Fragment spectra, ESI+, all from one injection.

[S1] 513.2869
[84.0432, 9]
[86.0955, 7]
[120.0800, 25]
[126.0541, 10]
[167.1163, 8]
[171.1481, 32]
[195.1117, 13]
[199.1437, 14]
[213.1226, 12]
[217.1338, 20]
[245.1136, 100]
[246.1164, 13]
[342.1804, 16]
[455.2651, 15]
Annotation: Fragments with one fitting formula: 86.0955 C5H12N+. Eluted at 2.7 min.

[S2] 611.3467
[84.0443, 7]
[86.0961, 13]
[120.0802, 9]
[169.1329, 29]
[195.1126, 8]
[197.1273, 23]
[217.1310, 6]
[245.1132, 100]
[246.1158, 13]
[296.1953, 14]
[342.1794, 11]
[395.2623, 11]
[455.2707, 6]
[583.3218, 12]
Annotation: Fragments with one fitting formula: 86.0961 C5H12N+, 84.0443 C4H6NO+. Eluted at 2.8 min.

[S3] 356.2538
[86.0957, 16] C5H12N+
[98.0972, 12] C6H12N+
[99.1011, 4]
[112.1141, 6]
[154.1578, 82] C10H20N+
[155.1598, 8]
[197.1636, 11] C11H21N2O+
[198.1689, 4]
[211.1801, 22] C12H23N2O+
[239.1746, 33] C13H23N2O2+
[243.1689, 100] C12H23N2O3+
[244.1742, 9]
[257.1862, 5] C13H25N2O3+ (loss of C5H9NO)
[356.2528, 70] C18H34N3O4+ precursor
Annotation: Likely formula C18H33N3O4 ([M+H]+, ion C18H34N3O4+). Likely class: Carboxylic acids and derivatives. (p = 0.78). Eluted at 2.7 min.

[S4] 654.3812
[86.0960, 4] C5H12N+
[155.1174, 3]
[183.1485, 11] C10H19N2O+
[200.1393, 9] C9H18N3O2+
[211.1439, 8] C11H19N2O2+
[228.1338, 4]
[229.1552, 4]
[244.1295, 3]
[308.1954, 5] C16H26N3O3+
[325.1857, 5]
[330.2014, 7]
[427.2551, 100]
[428.2585, 20]
[654.3819, 8]
Annotation: Tentatively CCC(C)C(NC(=O)C(N)CC(N)=O)C(=O)N1CCCC1C(=O)N1CCCC1C(=O)NC(CC(C)C)C(=O)NC(C(=O)O)C(C)O or a related isomer (C30H51N7O9, [M+H]+). Likely class: Polypeptides. (p = 0.52). Eluted at 2.5 min.
Candidates for C30H51N7O9 [M+H]+, with the chance of each: CCC(C)C(NC(=O)C(N)CC(N)=O)C(=O)N1CCCC1C(=O)N1CCCC1C(=O)NC(CC(C)C)C(=O)NC(C(=O)O)C(C)O: 37% | CC(C)CC(NC(=O)C1CCCN1C(=O)C1CCCN1C(=O)C(CC(C)C)NC(=O)C(N)CC(N)=O)C(=O)NC(C(=O)O)C(C)O: 6% | something else: 57%

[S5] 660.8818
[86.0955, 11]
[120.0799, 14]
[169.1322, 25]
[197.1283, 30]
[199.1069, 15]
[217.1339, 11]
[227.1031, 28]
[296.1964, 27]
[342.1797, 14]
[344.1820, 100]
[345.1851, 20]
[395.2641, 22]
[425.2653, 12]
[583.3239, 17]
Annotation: Fragments with one fitting formula: 86.0955 C5H12N+. Eluted at 2.9 min.

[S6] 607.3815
[86.0949, 11]
[110.0716, 12] C5H8N3+
[116.0710, 7] C5H10NO2+
[169.1335, 56] C9H17N2O+
[197.1277, 79] C10H17N2O2+
[198.1295, 10]
[213.1224, 100] C10H17N2O3+
[214.1256, 10]
[296.1979, 24]
[312.1931, 7]
[395.2658, 45]
[396.2660, 15]
[490.7933, 7]
[607.3811, 26] C30H51N6O7+ precursor
Annotation: Tentatively CC(C)C(NC(=O)C1CCCN1)C(=O)NC(C(=O)NC(C(=O)N1CCCC1C(=O)N1CCCC1C(=O)O)C(C)C)C(C)C or a related isomer (C30H50N6O7, [M+H]+). Likely class: Polypeptides. (p = 0.61). Eluted at 2.5 min.
Candidates for C30H50N6O7 [M+H]+, with the chance of each: CC(C)C(NC(=O)C1CCCN1)C(=O)NC(C(=O)NC(C(=O)N1CCCC1C(=O)N1CCCC1C(=O)O)C(C)C)C(C)C: 61% | CC(C)C(N)C(=O)N1CCCC1C(=O)NC(C(=O)NC(C(=O)N1CCCC1C(=O)N1CCCC1C(=O)O)C(C)C)C(C)C (in silico): 4% | something else: 35%

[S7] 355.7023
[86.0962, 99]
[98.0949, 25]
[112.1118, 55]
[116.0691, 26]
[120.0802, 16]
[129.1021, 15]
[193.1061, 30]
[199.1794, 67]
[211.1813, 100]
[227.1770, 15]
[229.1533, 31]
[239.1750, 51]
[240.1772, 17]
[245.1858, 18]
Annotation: Fragments with one fitting formula: 116.0691 C5H10NO2+, 112.1118 C7H14N+, 98.0949 C6H12N+, 86.0962 C5H12N+. Commonly read as 86.0962 (leucine or isoleucine immonium), though other structures fit. Eluted at 2.5 min.

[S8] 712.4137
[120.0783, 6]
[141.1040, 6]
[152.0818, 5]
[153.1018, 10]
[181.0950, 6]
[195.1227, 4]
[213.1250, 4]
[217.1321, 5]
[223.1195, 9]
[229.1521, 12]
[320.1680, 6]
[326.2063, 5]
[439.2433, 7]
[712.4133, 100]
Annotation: Not annotated. Eluted at 2.6 min.

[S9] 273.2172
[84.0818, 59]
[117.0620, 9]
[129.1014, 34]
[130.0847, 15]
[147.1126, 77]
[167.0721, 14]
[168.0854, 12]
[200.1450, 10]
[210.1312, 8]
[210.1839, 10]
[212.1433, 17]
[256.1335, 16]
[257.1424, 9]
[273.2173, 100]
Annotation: Likely formula C14H28N2O3 ([M+H]+, ion C14H29N2O3+). Eluted at 2.7 min.

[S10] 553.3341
[86.0963, 7] C5H12N+
[155.1167, 3]
[183.1119, 2]
[200.1388, 12] C9H18N3O2+
[213.1227, 3]
[228.1336, 6] C10H18N3O3+
[229.1540, 24] C11H21N2O3+
[230.1569, 4]
[325.1868, 7] C15H25N4O4+
[326.2069, 100] C16H28N3O4+
[327.2099, 15]
[328.2112, 2]
[394.2293, 2]
[553.3367, 2] C26H45N6O7+ precursor
Annotation: Tentatively CCC(C)C(NC(=O)C(N)CC(N)=O)C(=O)N1CCCC1C(=O)N1CCCC1C(=O)NC(CC(C)C)C(=O)O or a related isomer (C26H44N6O7, [M+H]+). Likely class: Polypeptides. (p = 0.52). Eluted at 2.5 min.
Candidates for C26H44N6O7 [M+H]+, with the chance of each: CCC(C)C(NC(=O)C(N)CC(N)=O)C(=O)N1CCCC1C(=O)N1CCCC1C(=O)NC(CC(C)C)C(=O)O: 30% | CCC(C)C(NC(=O)C1CCCN1C(=O)C1CCCN1C(=O)C(NC(=O)C(N)CC(N)=O)C(C)CC)C(=O)O (in silico): 10% | something else: 60%

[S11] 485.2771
[84.0811, 6] C5H10N+
[105.0701, 6] C8H9+
[115.0525, 6]
[116.0680, 6]
[120.0809, 9]
[132.0794, 100] C9H10N+
[201.1392, 22] C13H17N2+
[202.1445, 8]
[229.1343, 30] C14H17N2O+
[230.1375, 6]
[241.1532, 21] C12H21N2O3+
[257.1283, 54] C15H17N2O2+
[258.1326, 6]
[388.2260, 7]
Annotation: Likely formula C26H36N4O5 ([M+H]+, ion C26H37N4O5+). Likely class: Carboxylic acids and derivatives. (p = 0.81). Eluted at 2.7 min.

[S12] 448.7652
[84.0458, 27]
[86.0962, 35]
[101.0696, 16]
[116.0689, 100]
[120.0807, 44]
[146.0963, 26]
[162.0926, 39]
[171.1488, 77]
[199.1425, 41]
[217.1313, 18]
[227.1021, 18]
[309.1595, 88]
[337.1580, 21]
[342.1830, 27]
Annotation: Fragments with one fitting formula: 146.0963 C10H12N+, 101.0696 C4H9N2O+, 86.0962 C5H12N+. Commonly read as 86.0962 (leucine or isoleucine immonium), though other structures fit. Eluted at 2.7 min.

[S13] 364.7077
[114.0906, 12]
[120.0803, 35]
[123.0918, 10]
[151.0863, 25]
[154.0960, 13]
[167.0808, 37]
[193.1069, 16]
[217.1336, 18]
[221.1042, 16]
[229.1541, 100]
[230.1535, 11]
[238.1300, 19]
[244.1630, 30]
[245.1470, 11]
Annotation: Fragments with one fitting formula: 123.0918 C7H11N2+. Eluted at 2.5 min.

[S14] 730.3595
[84.0804, 2] C5H10N+
[129.1009, 4] C6H13N2O+
[130.0860, 3] C6H12NO2+
[147.1119, 8] C6H15N2O2+
[167.0807, 10] C8H11N2O2+
[217.1331, 13] C13H17N2O+
[226.1541, 4] C11H20N3O2+
[244.1651, 23] C11H22N3O3+
[245.1287, 3] C14H17N2O2+
[245.1684, 3]
[340.1312, 4]
[376.2220, 4]
[728.4009, 5]
[730.3591, 100] C35H52N7O8S+ precursor
Annotation: Likely formula C35H51N7O8S ([M+H]+, ion C35H52N7O8S+). (p = 0.83). Eluted at 2.6 min.
Candidates, with the chance of each: CSCCC(NC(=O)C(N)CCC(=O)O)C(=O)N1CCCC1C(=O)NC(Cc1ccccc1)C(=O)N1CCCC1C(=O)NC(CCCCN)C(=O)O as [M+H-H2O]+: 12% | CSCCC(NC(=O)C1CCC(=O)N1)C(=O)N1CCCC1C(=O)NC(Cc1ccccc1)C(=O)N1CCCC1C(=O)NC(CCCCN)C(=O)O as [M+H]+ (in silico): 10% | something else: 78%

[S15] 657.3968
[116.0693, 7] C5H10NO2+
[146.0975, 6]
[171.1477, 12] C9H19N2O+
[199.1422, 8]
[213.1241, 6] C10H17N2O3+
[229.1527, 5]
[243.1488, 5] C15H19N2O+
[263.1383, 31] C14H19N2O3+
[341.1822, 5] C15H25N4O5+
[360.1920, 100]
[361.1929, 20]
[459.2600, 11] C24H35N4O5+
[654.3689, 15]
[657.3940, 11] C34H53N6O7+ precursor
Annotation: Tentatively CC(C)C(N)C(=O)NC(C(=O)NC(C(=O)N1CCCC1C(=O)N1CCCC1C(=O)NC(Cc1ccccc1)C(=O)O)C(C)C)C(C)C or a related isomer (C34H52N6O7, [M+H]+). Likely class: Polypeptides. (p = 0.69). Eluted at 2.7 min.
Candidates for C34H52N6O7 [M+H]+, with the chance of each: CC(C)C(N)C(=O)NC(C(=O)NC(C(=O)N1CCCC1C(=O)N1CCCC1C(=O)NC(Cc1ccccc1)C(=O)O)C(C)C)C(C)C: 69% | something else: 31%

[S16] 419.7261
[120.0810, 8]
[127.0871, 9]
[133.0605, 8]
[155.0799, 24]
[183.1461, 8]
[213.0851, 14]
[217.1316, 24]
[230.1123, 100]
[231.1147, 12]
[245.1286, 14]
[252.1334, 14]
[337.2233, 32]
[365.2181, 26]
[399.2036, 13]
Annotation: Fragments with one fitting formula: 127.0871 C6H11N2O+. Eluted at 2.6 min.

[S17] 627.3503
[120.0802, 6]
[127.0860, 9] C6H11N2O+
[155.0811, 14] C7H11N2O2+
[183.1485, 3]
[217.1330, 10] C13H17N2O+
[229.1545, 33] C11H21N2O3+
[230.1574, 4]
[245.1282, 6] C14H17N2O2+
[286.1756, 11] C13H24N3O4+
[383.2290, 100]
[384.2314, 19]
[399.2054, 6]
[530.2972, 8] C27H40N5O6+ (loss of C5H7NO)
[627.3502, 95] C32H47N6O7+ precursor
Annotation: Likely Isoleucine, L-prolyl-phenylalanyl-prolylglycyl-prolyl-, CCC(C)C(NC(=O)C1CCCN1C(=O)CNC(=O)C1CCCN1C(=O)C(Cc1ccccc1)NC(=O)C1CCCN1)C(=O)O or a close isomer (C32H46N6O7, [M+H]+). Likely class: Polypeptides. (p = 0.71). Eluted at 2.6 min.
Candidates for C32H46N6O7 [M+H]+, with the chance of each: Isoleucine, L-prolyl-phenylalanyl-prolylglycyl-prolyl-, CCC(C)C(NC(=O)C1CCCN1C(=O)CNC(=O)C1CCCN1C(=O)C(Cc1ccccc1)NC(=O)C1CCCN1)C(=O)O: 71% | CC(C)CC(NC(=O)C1CCCN1C(=O)CNC(=O)C1CCCN1C(=O)C(Cc1ccccc1)NC(=O)C1CCCN1)C(=O)O (in silico): 3% | something else: 26%

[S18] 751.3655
[136.0752, 27] C8H10NO+
[169.1326, 15] C9H17N2O+
[181.0965, 7] C9H13N2O2+
[197.1274, 14] C10H17N2O2+
[233.1271, 16] C13H17N2O2+
[261.1223, 18] C14H17N2O3+
[263.1378, 23] C14H19N2O3+
[326.1712, 9] C15H24N3O5+
[428.2170, 7] C23H30N3O5+
[489.2323, 22]
[490.2353, 7]
[748.3428, 13]
[749.3395, 7]
[751.3642, 100] C38H51N6O10+ precursor
Annotation: Likely CC(C)C(NC(=O)C1CCCN1C(=O)C(N)Cc1ccc(O)cc1)C(=O)NC(CCC(=O)O)C(=O)N1CCCC1C(=O)NC(Cc1ccccc1)C(=O)O or a close isomer (C38H50N6O10, [M+H]+). Likely class: Carboxylic acids and derivatives. (p = 0.76). Eluted at 2.6 min.
Candidates for C38H50N6O10 [M+H]+, with the chance of each: CC(C)C(NC(=O)C1CCCN1C(=O)C(N)Cc1ccc(O)cc1)C(=O)NC(CCC(=O)O)C(=O)N1CCCC1C(=O)NC(Cc1ccccc1)C(=O)O: 76% | something else: 24%

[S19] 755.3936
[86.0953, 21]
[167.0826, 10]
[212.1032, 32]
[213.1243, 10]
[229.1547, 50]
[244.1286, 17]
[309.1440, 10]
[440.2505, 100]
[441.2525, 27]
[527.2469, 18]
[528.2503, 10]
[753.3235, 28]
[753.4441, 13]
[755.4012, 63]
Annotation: Fragments with one fitting formula: 86.0953 C5H12N+. Commonly read as 86.0953 (leucine or isoleucine immonium), though other structures fit. Eluted at 2.5 min.

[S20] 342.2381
[84.0791, 16]
[86.0959, 100] C5H12N+
[87.1017, 10]
[110.0716, 10] C5H8N3+
[116.0709, 90] C5H10NO2+
[129.1025, 10] C6H13N2O+
[141.1034, 14]
[147.1112, 9] C6H15N2O2+
[178.0559, 7]
[199.1797, 94] C11H23N2O+
[200.1368, 18]
[200.1861, 9]
[227.1751, 55] C12H23N2O2+
[229.1554, 13] C11H21N2O3+
Annotation: Tentatively Ile-Ile-Pro, CCC(C)C(N)C(=O)NC(C(=O)N1CCCC1C(=O)O)C(C)CC or a related isomer (C17H31N3O4, [M+H]+). (p = 0.50). Eluted at 2.3 min.
Candidates for C17H31N3O4 [M+H]+, with the chance of each: Ile-Ile-Pro, CCC(C)C(N)C(=O)NC(C(=O)N1CCCC1C(=O)O)C(C)CC: 6% | Ile-Leu-Pro, CCC(C)C(N)C(=O)NC(CC(C)C)C(=O)N1CCCC1C(=O)O: 4% | something else: 90%

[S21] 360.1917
[116.0699, 33] C5H10NO2+
[120.0801, 25]
[121.0822, 2]
[213.1225, 19] C10H17N2O3+
[214.1259, 2]
[217.1330, 100] C13H17N2O+
[218.1366, 15]
[219.1474, 5] C13H19N2O+
[245.1278, 73] C14H17N2O2+
[246.1309, 11]
[247.1415, 3]
[263.1389, 26] C14H19N2O3+ (loss of C5H7NO)
[264.1414, 4]
[360.1905, 17] C19H26N3O4+ precursor
Annotation: Likely Pro-Phe-Pro, O=C(NC(Cc1ccccc1)C(=O)N1CCCC1C(=O)O)C1CCCN1 or a close isomer (C19H25N3O4, [M+H]+). Likely class: Polypeptides. (p = 0.72). Eluted at 2.4 min.
Candidates for C19H25N3O4 [M+H]+, with the chance of each: Pro-Phe-Pro, O=C(NC(Cc1ccccc1)C(=O)N1CCCC1C(=O)O)C1CCCN1: 72% | Phe-Pro-Pro, NC(Cc1ccccc1)C(=O)N1CCCC1C(=O)N1CCCC1C(=O)O: 8% | something else: 20%

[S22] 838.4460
[127.0851, 4]
[155.0804, 23] C7H11N2O2+
[183.1491, 16] C10H19N2O+
[217.1329, 11] C13H17N2O+
[230.1137, 18]
[240.1700, 6] C12H22N3O2+
[245.1270, 6] C14H17N2O2+
[252.1335, 14] C12H18N3O3+
[337.2226, 26]
[338.2263, 5]
[365.2187, 10]
[594.3246, 14]
[595.3285, 6]
[838.4451, 100] C41H60N9O10+ precursor
Annotation: Likely formula C41H59N9O10 ([M+H]+, ion C41H60N9O10+). Likely class: Peptidomimetics. (p = 0.88). Eluted at 2.6 min.
Candidates for C41H59N9O10 [M+H]+, with the chance of each: CCC(C)C(NC(=O)C1CCCN1C(=O)CNC(=O)C1CCCN1C(=O)C(Cc1ccccc1)NC(=O)C1CCCN1)C(=O)N1CCCC1C(=O)NC(CC(N)=O)C(=O)O: 43% | CC(C)CC(NC(=O)C1CCCN1C(=O)CNC(=O)C1CCCN1C(=O)C(Cc1ccccc1)NC(=O)C1CCCN1)C(=O)N1CCCC1C(=O)NC(CC(N)=O)C(=O)O (in silico): 3% | something else: 54%

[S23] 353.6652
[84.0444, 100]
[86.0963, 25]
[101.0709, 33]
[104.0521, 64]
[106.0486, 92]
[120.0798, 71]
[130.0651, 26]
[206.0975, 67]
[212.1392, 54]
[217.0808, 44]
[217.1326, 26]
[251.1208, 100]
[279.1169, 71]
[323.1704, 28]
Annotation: Fragments with one fitting formula: 130.0651 C9H8N+, 106.0486 C3H8NO3+, 101.0709 C4H9N2O+, 86.0963 C5H12N+, 84.0444 C4H6NO+. Commonly read as 130.0651 (indole methylene), 86.0963 (leucine or isoleucine immonium), 84.0444 (glutamate or glutamine fragment), though other structures fit. Eluted at 2.3 min.

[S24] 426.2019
[116.0698, 77] C5H10NO2+
[120.0800, 66]
[121.0829, 6]
[136.0750, 72] C8H10NO+
[139.1230, 9] C8H15N2+
[167.1177, 7] C9H15N2O+
[195.1126, 22] C10H15N2O2+
[213.1225, 6] C10H17N2O3+
[215.1384, 24] C10H19N2O3+
[272.1595, 7] C12H22N3O4+
[279.1328, 10] C14H19N2O4+
[283.1434, 100] C17H19N2O2+
[284.1469, 16]
[311.1380, 26] C18H19N2O3+
Annotation: Likely Phe-Tyr-Pro, NC(Cc1ccccc1)C(=O)NC(Cc1ccc(O)cc1)C(=O)N1CCCC1C(=O)O or a close isomer (C23H27N3O5, [M+H]+). Likely class: Carboxylic acids and derivatives. (p = 0.72). Eluted at 2.4 min.
Candidates for C23H27N3O5 [M+H]+, with the chance of each: Phe-Tyr-Pro, NC(Cc1ccccc1)C(=O)NC(Cc1ccc(O)cc1)C(=O)N1CCCC1C(=O)O: 72% | something else: 28%

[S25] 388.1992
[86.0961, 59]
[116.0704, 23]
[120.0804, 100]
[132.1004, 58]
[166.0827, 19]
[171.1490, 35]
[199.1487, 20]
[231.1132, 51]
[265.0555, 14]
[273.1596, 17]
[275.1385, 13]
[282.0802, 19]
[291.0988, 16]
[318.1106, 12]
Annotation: Fragments with one fitting formula: 116.0704 C5H10NO2+, 86.0961 C5H12N+. Commonly read as 86.0961 (leucine or isoleucine immonium), though other structures fit. Eluted at 2.8 min.

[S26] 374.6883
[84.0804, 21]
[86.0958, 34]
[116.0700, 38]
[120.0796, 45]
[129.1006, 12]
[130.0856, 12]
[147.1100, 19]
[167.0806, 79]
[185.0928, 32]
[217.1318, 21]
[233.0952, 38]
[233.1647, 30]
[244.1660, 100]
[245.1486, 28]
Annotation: Fragments with one fitting formula: 116.0700 C5H10NO2+, 86.0958 C5H12N+, 84.0804 C5H10N+. Commonly read as 86.0958 (leucine or isoleucine immonium), 84.0804 (lysine or pipecolate immonium), though other structures fit. Eluted at 2.4 min.

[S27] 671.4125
[120.0795, 7]
[126.0541, 2]
[171.1474, 2]
[199.1429, 2]
[217.1331, 10] C13H17N2O+
[245.1274, 5] C14H17N2O2+
[263.1399, 2]
[279.1692, 5] C15H23N2O3+
[360.1932, 2]
[376.2203, 5]
[473.2751, 100] C25H37N4O5+
[474.2784, 27]
[475.2841, 4]
[671.4133, 7] C35H55N6O7+ precursor
Annotation: Tentatively CC(C)CC(NC(=O)C(Cc1ccccc1)NC(=O)C1CCCN1C(=O)C1CCCN1C(=O)C(NC(=O)C(N)C(C)C)C(C)C)C(=O)O or a related isomer (C35H54N6O7, [M+H]+). Likely class: Polypeptides. (p = 0.58). Eluted at 2.8 min.
Candidates for C35H54N6O7 [M+H]+, with the chance of each: CC(C)CC(NC(=O)C(Cc1ccccc1)NC(=O)C1CCCN1C(=O)C1CCCN1C(=O)C(NC(=O)C(N)C(C)C)C(C)C)C(=O)O: 58% | CCC(C)C(NC(=O)C(Cc1ccccc1)NC(=O)C1CCCN1C(=O)C1CCCN1C(=O)C(NC(=O)C(N)C(C)C)C(C)C)C(=O)O (in silico): 5% | something else: 37%

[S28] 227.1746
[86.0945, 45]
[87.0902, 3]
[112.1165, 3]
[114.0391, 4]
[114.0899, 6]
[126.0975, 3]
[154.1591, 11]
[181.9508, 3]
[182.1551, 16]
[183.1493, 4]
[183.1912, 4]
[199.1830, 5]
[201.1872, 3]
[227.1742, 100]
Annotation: The ion is C12H23N2O2+. This scan alone may not settle the call. Eluted at 2.8 min.

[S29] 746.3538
[129.1004, 2]
[147.1109, 5]
[167.0807, 10] C8H11N2O2+
[195.0758, 6] C9H11N2O3+
[217.1327, 18] C13H17N2O+
[226.1523, 3] C9H18N6O+•
[244.1646, 22] C11H22N3O3+
[245.1685, 3]
[259.0757, 9]
[391.2330, 2]
[411.2032, 2]
[682.3541, 7]
[683.3590, 3]
[746.3522, 100] C35H52N7O9S+ precursor
Annotation: Likely formula C35H51N7O9S ([M+H]+, ion C35H52N7O9S+). Likely class: Polypeptides. (p = 0.87). Eluted at 2.4 min.

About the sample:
Source given for the study: Homo sapiens
MS platform: maXis
Study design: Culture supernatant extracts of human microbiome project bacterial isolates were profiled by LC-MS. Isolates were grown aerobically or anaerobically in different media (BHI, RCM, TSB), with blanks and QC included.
Sample metadata: material: culture supernatant; extract: SPE, 100% methanol elution; method: C18 reverse phase, positive ESI, maXis Impact HD; strain: Porphyromonas sp. KLE1280; medium: tryptic soy broth; setting: anaerobic
Dataset: HMP cultures full set
MassIVE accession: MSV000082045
